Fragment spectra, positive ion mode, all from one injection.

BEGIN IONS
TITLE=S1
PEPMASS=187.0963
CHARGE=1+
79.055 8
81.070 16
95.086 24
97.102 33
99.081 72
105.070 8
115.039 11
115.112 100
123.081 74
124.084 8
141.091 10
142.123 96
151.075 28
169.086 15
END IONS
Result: C9H15O4+; most likely C9H14O4 as [M+H]+. No structure assigned. A better scan would help confirm this. Observed at 1.6 min.
Assigned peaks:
79.055 C6H7+
81.070 C6H9+
95.086 C7H11+ (loss of C2H4O4)
97.102 C7H13+ (loss of C2H2O4)
99.081 C6H11O+ (loss of C3H4O3)
105.070 C8H9+ (loss of CH6O4)
115.039 C5H7O3+ (loss of C4H8O)
115.112 C7H15O+ (loss of C2O3)
141.091 C8H13O2+ (loss of CH2O2)
151.075 C9H11O2+ (loss of 2 H2O)
169.086 C9H13O3+ (loss of H2O)

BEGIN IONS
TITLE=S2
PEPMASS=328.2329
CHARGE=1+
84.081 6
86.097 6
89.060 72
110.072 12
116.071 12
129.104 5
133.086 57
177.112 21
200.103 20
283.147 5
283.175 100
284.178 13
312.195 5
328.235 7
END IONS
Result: [M+NH4]+ of C14H30O7; best candidate, uncertain: CCOCCOCCOCCOCCOCCOCCO. Observed at 1.6 min.
Ranked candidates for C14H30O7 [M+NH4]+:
CCOCCOCCOCCOCCOCCOCCO 0.59
none of these 0.41
Assigned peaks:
89.060 C4H9O2+
133.086 C6H13O3+
177.112 C8H17O4+
283.175 C12H27O7+ (loss of C2H7N)
328.235 C14H34NO7+ precursor

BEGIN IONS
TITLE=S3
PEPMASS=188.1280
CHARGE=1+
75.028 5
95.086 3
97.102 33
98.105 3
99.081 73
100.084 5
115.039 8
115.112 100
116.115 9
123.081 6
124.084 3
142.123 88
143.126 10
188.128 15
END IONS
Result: [M+H]+ of C9H17NO3; best candidate, uncertain: 2-amino-4-oxononanoic acid, CCCCCC(=O)CC(N)C(=O)O. Observed at 1.6 min.
Ranked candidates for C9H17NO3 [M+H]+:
2-amino-4-oxononanoic acid, CCCCCC(=O)CC(N)C(=O)O 0.63
none of these 0.37
Assigned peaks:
97.102 C7H13+ (loss of C2H5NO3)
99.081 C6H11O+ (loss of C3H7NO2)
115.039 C5H7O3+ (loss of C4H11N)
115.112 C7H15O+ (loss of C2H3NO2)
142.123 C8H16NO+ (loss of CH2O2)
188.128 C9H18NO3+ precursor

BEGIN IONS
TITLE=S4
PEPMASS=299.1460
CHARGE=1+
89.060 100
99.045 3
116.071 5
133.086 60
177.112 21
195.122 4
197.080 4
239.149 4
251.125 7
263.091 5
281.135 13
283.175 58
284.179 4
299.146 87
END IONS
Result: Neutral losses: H2O to 281.135. By mass alone: 133.086 C6H13O3+, 116.071 C5H10NO2+, 89.060 C4H9O2+. Observed at 1.6 min.

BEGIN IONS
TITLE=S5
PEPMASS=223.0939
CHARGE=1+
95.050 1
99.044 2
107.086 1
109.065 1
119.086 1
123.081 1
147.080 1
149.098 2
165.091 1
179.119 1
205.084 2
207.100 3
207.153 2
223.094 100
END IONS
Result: C10H16NaO4+; most likely C10H16O4 as [M+Na]+. No structure assigned. Observed at 1.6 min.

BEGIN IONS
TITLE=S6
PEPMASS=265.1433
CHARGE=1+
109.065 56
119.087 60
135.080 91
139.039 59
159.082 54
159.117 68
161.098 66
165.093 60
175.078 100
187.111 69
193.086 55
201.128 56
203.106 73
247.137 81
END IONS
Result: Neutral losses: CH2O2 + H2O to 201.128. By mass alone: 159.117 C12H15+, 109.065 C7H9O+. Observed at 1.6 min.

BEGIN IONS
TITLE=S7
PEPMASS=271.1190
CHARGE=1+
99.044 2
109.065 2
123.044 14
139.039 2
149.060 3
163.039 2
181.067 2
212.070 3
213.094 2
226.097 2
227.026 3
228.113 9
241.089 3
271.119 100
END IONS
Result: Neutral losses: HNCO to 228.113, CH3NO to 226.097. By mass alone: 123.044 C7H7O2+, 109.065 C7H9O+, 99.044 C5H7O2+. Candidate ion formulas, none certain: C14H15N4O2+, score 0.48. Observed at 1.7 min.

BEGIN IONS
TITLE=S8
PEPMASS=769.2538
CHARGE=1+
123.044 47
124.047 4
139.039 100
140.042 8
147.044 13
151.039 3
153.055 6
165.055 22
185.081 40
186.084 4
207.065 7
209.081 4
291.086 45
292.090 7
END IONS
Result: Best ion formula, uncertain: C35H45O19+. Observed at 1.8 min.
Assigned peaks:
123.044 C7H7O2+
139.039 C7H7O3+
147.044 C9H7O2+
153.055 C8H9O3+
165.055 C9H9O3+
185.081 C9H13O4+
207.065 C11H11O4+
291.086 C15H15O6+

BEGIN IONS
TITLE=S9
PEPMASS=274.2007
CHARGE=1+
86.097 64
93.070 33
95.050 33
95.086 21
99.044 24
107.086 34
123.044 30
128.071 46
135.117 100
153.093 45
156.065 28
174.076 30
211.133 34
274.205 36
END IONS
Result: Best ion formula, uncertain: C14H28NO4+. Observed at 1.8 min.
Assigned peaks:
86.097 C5H12N+
93.070 C7H9+
95.050 C6H7O+
95.086 C7H11+
99.044 C5H7O2+
107.086 C8H11+
123.044 C7H7O2+
128.071 C6H10NO2+
135.117 C10H15+
174.076 C7H12NO4+
211.133 C12H19O3+ (loss of C2H9NO)
274.205 C14H28NO4+ precursor

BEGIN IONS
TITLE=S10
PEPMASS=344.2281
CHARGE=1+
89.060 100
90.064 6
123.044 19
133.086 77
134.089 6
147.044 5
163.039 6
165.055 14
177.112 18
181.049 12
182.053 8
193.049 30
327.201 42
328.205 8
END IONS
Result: [M+NH4]+ of C14H30O8, probably heptaethylene glycol, OCCOCCOCCOCCOCCOCCOCCO. Observed at 1.8 min.
Ranked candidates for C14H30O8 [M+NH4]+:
heptaethylene glycol, OCCOCCOCCOCCOCCOCCOCCO 0.80
none of these 0.20
Assigned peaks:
89.060 C4H9O2+ (piece *CCOCCO)
123.044 C7H7O2+
133.086 C6H13O3+ (piece *CCOCCOCCO)
147.044 C9H7O2+
165.055 C9H9O3+
177.112 C8H17O4+ (piece *CCOCCOCCOCCO)
327.201 C14H31O8+ (loss of NH3)

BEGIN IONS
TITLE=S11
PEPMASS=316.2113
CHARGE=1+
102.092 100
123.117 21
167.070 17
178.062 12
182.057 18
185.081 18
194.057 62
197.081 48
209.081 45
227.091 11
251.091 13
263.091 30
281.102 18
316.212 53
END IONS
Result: Ion formula C16H30NO5+; adduct and structure open. A better scan would help confirm this. Some main peaks are unassigned, so the spectrum may be mixed. Observed at 1.8 min.

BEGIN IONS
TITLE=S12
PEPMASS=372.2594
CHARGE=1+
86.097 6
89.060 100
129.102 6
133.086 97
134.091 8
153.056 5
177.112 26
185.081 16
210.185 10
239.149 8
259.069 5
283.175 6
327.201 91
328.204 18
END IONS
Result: C16H38NO8+; most likely C16H34O8 as [M+NH4]+. No structure assigned. Observed at 1.8 min.
Ranked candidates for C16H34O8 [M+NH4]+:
CCOCCOCCOCCOCCOCCOCCOCCO 0.30
CCC(O)COCCOCCOCCOCCOCCOCCO 0.05
none of these 0.65
Assigned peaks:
89.060 C4H9O2+
133.086 C6H13O3+
177.112 C8H17O4+
185.081 C9H13O4+
210.185 C13H24NO+
239.149 C10H23O6+
283.175 C12H27O7+ (loss of C4H11NO)
327.201 C14H31O8+ (loss of C2H7N)

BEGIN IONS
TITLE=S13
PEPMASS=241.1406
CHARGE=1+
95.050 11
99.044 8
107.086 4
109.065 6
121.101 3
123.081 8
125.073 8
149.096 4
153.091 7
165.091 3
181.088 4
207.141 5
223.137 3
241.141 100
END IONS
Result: Not annotated. Observed at 1.9 min.

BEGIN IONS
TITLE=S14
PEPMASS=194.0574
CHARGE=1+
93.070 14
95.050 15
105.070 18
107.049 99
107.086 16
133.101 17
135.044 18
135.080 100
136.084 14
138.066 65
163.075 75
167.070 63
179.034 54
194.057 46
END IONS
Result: By mass alone: 138.066 C6H8N3O+, 95.050 C6H7O+. Observed at 1.9 min.

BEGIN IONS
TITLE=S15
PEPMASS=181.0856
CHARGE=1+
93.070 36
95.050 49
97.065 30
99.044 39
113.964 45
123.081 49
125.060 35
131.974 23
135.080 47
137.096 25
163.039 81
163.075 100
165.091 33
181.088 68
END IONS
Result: Neutral losses: H2O to 163.075, CO2 to 137.096. By mass alone: 125.060 C7H9O2+, 99.044 C5H7O2+, 97.065 C6H9O+, 95.050 C6H7O+, 93.070 C7H9+. Observed at 1.9 min.

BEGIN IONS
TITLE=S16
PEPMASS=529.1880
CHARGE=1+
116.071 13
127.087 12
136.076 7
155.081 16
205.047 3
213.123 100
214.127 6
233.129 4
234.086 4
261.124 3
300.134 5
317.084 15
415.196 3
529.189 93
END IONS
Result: Ion formula C22H34NaO13+; adduct and structure open. A better scan would help confirm this. Observed at 1.9 min.

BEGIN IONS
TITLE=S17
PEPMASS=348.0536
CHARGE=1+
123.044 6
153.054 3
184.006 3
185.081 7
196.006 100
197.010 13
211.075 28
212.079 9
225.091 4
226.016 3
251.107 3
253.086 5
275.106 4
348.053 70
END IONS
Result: Candidate ion formulas, none certain: C16H14NO6S+, score 0.61. Top candidate: [M+H]+ of C16H13NO6S. If C16H14NO6S+: fragment formulas: 253.086 C16H13O3+, 225.091 C15H13O2+, 211.075 C14H11O2+, 196.006 C8H6NO3S+, 123.044 C7H7O2+. Observed at 1.9 min.

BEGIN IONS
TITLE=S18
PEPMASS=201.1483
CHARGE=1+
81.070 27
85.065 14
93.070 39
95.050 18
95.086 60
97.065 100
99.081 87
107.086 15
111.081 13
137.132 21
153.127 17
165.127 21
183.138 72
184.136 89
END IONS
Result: Neutral losses: H2O to 183.138, 2 H2O to 165.127, CH2O2 + H2O to 137.132. By mass alone: 137.132 C10H17+, 111.081 C7H11O+, 99.081 C6H11O+, 97.065 C6H9O+, 95.086 C7H11+, 85.065 C5H9O+, 81.070 C6H9+. Observed at 1.9 min.

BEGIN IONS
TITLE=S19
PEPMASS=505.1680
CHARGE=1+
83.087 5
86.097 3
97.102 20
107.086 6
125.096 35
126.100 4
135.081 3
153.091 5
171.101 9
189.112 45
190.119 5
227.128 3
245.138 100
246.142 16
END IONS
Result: A weak lead: LPI 9:1;O2, C18H33O14P, [M+H]+. Observed at 1.9 min.
Assigned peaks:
97.102 C7H13+
107.086 C8H11+
153.091 C9H13O2+
171.101 C9H15O3+
189.112 C9H17O4+
245.138 C12H21O5+

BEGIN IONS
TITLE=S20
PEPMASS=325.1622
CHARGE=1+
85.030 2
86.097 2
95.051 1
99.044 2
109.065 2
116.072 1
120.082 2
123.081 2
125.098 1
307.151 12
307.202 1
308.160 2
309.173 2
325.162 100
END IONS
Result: Neutral losses: H2O to 307.151. By mass alone: 109.065 C7H9O+, 99.044 C5H7O2+, 86.097 C5H12N+. Observed at 2.0 min.

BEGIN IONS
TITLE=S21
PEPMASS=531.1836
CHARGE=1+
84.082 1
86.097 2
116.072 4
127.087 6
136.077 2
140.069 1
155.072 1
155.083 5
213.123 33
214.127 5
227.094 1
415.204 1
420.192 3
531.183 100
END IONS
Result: Ion formula C25H32NaO11+; adduct and structure open. Another ion of the same compound would help confirm this. Observed at 2.0 min.

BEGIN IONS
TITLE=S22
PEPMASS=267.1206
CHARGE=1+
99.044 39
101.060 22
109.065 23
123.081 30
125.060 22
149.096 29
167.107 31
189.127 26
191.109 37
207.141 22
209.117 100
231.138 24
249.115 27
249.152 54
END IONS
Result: By mass alone: 125.060 C7H9O2+, 109.065 C7H9O+, 101.060 C5H9O2+, 99.044 C5H7O2+. Observed at 2.0 min.

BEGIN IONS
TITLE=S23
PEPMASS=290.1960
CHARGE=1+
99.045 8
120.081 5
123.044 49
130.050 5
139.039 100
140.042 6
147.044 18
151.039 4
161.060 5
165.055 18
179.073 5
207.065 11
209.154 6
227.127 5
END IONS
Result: Best ion formula, uncertain: C14H28NO5+. Another ion of the same compound would help confirm this. Observed at 2.0 min.
Assigned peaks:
99.045 C5H7O2+
120.081 C8H10N+
123.044 C7H7O2+
130.050 C5H8NO3+
139.039 C7H7O3+
147.044 C9H7O2+
151.039 C8H7O3+
209.154 C13H21O2+ (loss of CH7NO3)
227.127 C12H19O4+ (loss of C2H9NO)

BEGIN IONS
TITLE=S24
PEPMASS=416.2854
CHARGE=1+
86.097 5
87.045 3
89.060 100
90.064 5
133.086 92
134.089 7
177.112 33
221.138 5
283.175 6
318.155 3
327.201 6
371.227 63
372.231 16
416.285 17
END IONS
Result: C18H42NO9+; most likely C18H38O9 as [M+NH4]+. No structure assigned. Observed at 2.0 min.
Ranked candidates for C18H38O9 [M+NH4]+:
3,6,9,12,15,18,21,24-octaoxahexacosan-1-ol, CCOCCOCCOCCOCCOCCOCCOCCOCCO 0.41
none of these 0.59
Assigned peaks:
89.060 C4H9O2+
133.086 C6H13O3+
177.112 C8H17O4+
221.138 C10H21O5+
283.175 C12H27O7+
327.201 C14H31O8+ (loss of C4H11NO)
371.227 C16H35O9+ (loss of C2H7N)
416.285 C18H42NO9+ precursor

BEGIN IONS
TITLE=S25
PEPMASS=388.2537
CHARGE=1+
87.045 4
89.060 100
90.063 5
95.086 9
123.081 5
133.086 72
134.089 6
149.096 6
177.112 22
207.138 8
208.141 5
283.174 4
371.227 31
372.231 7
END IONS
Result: [M+NH4]+ of C16H34O9, probably Octaethylene glycol, OCCOCCOCCOCCOCCOCCOCCOCCO. Observed at 2.0 min.
Ranked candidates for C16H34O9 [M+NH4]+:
Octaethylene glycol, OCCOCCOCCOCCOCCOCCOCCOCCO 0.88
none of these 0.12
Assigned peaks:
89.060 C4H9O2+ (piece *CCOCCO)
95.086 C7H11+
133.086 C6H13O3+ (piece *CCOCCOCCO)
149.096 C10H13O+
177.112 C8H17O4+ (piece *CCOCCOCCOCCO)
207.138 C13H19O2+
371.227 C16H35O9+ (loss of NH3)

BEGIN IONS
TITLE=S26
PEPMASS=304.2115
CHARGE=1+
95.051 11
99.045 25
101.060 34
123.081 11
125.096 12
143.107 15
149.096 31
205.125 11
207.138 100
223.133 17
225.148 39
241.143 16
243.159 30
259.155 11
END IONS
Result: Neutral losses: C2H7N to 259.155. Candidate ion formulas, none certain: C15H30NO5+, score 0.80. If C15H30NO5+: main product ions: 259.155 C13H23O5+, 243.159 C13H23O4+, 241.143 C13H21O4+, 225.148 C13H21O3+, 223.133 C13H19O3+, 207.138 C13H19O2+, 149.096 C10H13O+, 143.107 C8H15O2+, 101.060 C5H9O2+, 99.045 C5H7O2+. Observed at 2.0 min.

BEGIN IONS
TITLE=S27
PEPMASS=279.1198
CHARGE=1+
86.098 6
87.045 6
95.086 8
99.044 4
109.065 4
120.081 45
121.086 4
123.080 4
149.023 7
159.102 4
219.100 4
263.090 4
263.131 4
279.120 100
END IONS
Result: By mass alone: 159.102 C8H15O3+, 120.081 C8H10N+, 109.065 C7H9O+, 99.044 C5H7O2+, 95.086 C7H11+, 87.045 C4H7O2+. Observed at 2.0 min.

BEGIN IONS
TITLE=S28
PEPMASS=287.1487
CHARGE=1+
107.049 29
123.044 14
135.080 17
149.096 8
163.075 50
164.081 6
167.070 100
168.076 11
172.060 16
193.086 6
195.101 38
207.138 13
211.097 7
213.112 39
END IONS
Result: C14H23O6+; most likely C14H22O6 as [M+H]+. No structure assigned. Observed at 2.1 min.
Ranked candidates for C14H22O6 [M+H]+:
COc1cc(CCCO)cc(OC)c1OC(CO)CO 0.14
none of these 0.86
Assigned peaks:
107.049 C7H7O+
123.044 C7H7O2+
149.096 C10H13O+
167.070 C9H11O3+
193.086 C11H13O3+ (loss of C3H10O3)
195.101 C11H15O3+ (loss of C3H8O3)
207.138 C13H19O2+ (loss of CH4O4)
211.097 C11H15O4+ (loss of C3H8O2)
213.112 C11H17O4+ (loss of C3H6O2)

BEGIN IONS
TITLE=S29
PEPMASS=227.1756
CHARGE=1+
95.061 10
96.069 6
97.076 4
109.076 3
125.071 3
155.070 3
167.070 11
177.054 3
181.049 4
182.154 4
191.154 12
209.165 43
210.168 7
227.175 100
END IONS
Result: Best ion formula, uncertain: C12H23N2O2+. Observed at 2.1 min.
Assigned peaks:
95.061 C5H7N2+
97.076 C5H9N2+
109.076 C6H9N2+
125.071 C6H9N2O+
182.154 C11H20NO+ (loss of CH3NO)
191.154 C12H19N2+ (loss of 2 H2O)
209.165 C12H21N2O+ (loss of H2O)
227.175 C12H23N2O2+ precursor

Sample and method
Organism or sample type: Homo sapiens
Instrument: Q Exactive
Material: skin swab
Data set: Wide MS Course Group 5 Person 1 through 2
